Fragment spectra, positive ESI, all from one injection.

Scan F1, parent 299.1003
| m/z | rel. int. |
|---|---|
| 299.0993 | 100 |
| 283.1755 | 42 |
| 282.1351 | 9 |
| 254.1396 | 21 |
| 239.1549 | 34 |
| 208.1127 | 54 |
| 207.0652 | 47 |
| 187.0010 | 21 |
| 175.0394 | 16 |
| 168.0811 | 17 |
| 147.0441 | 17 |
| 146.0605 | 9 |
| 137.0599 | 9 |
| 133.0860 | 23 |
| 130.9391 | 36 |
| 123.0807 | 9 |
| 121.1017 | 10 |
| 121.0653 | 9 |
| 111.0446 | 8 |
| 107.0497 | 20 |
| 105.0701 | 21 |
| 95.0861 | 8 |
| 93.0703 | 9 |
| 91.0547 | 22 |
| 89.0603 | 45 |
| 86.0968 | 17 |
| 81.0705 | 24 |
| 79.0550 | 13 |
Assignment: Composition C14H16N2NaO4+; not identified further. Another ion of the same compound would help confirm this. Elutes at 9.2 min.
Assigned peaks: m/z 299.0993 precursor | m/z 207.0652 C11H11O4+ (C3H5N2Na lost) | m/z 175.0394 C10H7O3+ | m/z 168.0811 C12H10N+ | m/z 147.0441 C9H7O2+ | m/z 146.0605 C9H8NO+ | m/z 137.0599 C8H9O2+ | m/z 123.0807 C8H11O+ | m/z 121.1017 C9H13+ | m/z 121.0653 C8H9O+ | m/z 111.0446 C6H7O2+ | m/z 107.0497 C7H7O+ | m/z 105.0701 C8H9+ | m/z 95.0861 C7H11+ | m/z 93.0703 C7H9+ | m/z 91.0547 C7H7+ | m/z 86.0968 C5H12N+ | m/z 81.0705 C6H9+ | m/z 79.0550 C6H7+

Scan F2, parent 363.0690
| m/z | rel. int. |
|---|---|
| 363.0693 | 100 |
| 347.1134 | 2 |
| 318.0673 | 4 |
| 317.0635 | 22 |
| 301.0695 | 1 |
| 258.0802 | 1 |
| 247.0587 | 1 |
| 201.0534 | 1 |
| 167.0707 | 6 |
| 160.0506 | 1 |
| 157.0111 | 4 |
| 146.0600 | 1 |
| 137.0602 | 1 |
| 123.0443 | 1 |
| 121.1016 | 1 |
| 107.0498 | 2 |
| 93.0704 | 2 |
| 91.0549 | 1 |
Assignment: C15H16NaO9+; most likely C15H16O9 as [M+Na]+. No structure assigned. Elutes at 9.2 min.

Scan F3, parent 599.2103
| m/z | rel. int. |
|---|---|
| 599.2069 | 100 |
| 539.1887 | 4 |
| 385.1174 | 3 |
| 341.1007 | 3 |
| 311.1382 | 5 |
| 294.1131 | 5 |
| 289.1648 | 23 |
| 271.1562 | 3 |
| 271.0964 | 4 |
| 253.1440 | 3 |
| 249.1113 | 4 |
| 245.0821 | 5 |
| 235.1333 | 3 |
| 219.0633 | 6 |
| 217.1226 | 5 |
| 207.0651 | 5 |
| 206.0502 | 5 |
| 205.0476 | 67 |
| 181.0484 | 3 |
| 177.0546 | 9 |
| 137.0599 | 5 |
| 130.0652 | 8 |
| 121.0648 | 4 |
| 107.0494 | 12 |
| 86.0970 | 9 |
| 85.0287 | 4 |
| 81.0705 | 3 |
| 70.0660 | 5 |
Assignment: By mass alone: 130.0652 C9H8N+, 121.0648 C8H9O+, 107.0494 C7H7O+, 86.0970 C5H12N+, 85.0287 C4H5O2+. No formula scored well. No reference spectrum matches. Elutes at 9.2 min.

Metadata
Organism: Cyrtopodium glutiniferum
MS platform: Q Exactive Plus
Preparation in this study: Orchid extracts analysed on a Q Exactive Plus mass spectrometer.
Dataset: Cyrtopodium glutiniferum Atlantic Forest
